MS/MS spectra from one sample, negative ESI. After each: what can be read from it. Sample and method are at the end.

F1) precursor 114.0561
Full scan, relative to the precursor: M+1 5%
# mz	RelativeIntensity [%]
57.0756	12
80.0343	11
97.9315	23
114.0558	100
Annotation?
Composition C5H8NO2-; not identified further. Elutes at 8.0 min. Collision energy 40.

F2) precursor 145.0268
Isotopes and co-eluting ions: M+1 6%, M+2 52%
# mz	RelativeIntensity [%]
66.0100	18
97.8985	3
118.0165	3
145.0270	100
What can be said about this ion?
Likely formula C5H2N6 ([M-H]-, ion C5HN6-). Elutes at 8.0 min. Collision energy 40.

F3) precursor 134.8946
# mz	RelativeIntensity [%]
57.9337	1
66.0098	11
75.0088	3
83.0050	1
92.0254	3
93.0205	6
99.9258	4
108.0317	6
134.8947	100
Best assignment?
No confident formula. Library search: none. Elutes at 8.0 min. Collision energy 40.

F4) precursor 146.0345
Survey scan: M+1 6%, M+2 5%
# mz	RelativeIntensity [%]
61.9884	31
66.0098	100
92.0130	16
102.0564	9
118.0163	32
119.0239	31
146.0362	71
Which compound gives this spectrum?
Best ion formula, uncertain: C7H4N3O-. Confidence 0.68. Elutes at 8.0 min. Collision energy 40.

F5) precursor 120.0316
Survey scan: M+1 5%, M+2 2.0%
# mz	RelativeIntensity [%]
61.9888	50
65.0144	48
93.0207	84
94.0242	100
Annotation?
Best ion formula, uncertain: C4H2N5-. Some main peaks are unassigned, so the spectrum may be mixed. Elutes at 8.0 min. Collision energy 40.

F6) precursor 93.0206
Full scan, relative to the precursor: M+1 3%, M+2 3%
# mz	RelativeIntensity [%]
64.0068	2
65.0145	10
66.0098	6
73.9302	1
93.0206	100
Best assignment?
Likely formula C3H2N4 ([M-H]-, ion C3HN4-). Elutes at 8.0 min. Collision energy 40.

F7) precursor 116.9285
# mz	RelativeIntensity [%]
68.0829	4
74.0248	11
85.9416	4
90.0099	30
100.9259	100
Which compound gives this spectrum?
Likely inorganic or metal-containing ion. This scan alone may not settle the call. Confidence 0.78. Elutes at 8.0 min. Collision energy 40.

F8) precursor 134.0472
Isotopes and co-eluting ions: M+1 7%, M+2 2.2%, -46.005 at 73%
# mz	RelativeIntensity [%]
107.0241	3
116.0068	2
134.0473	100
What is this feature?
Best ion formula, uncertain: C5H4N5-. Confidence 0.78. Elutes at 8.0 min. Collision energy 10.

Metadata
MS platform: Thermo Orbitrap Exploris 120
Run details: run type: pooled QC; chromatography: HILIC; Premier ZHILIC column (2.1 × 100 mm, 1.7 μm); material: Colon
Study: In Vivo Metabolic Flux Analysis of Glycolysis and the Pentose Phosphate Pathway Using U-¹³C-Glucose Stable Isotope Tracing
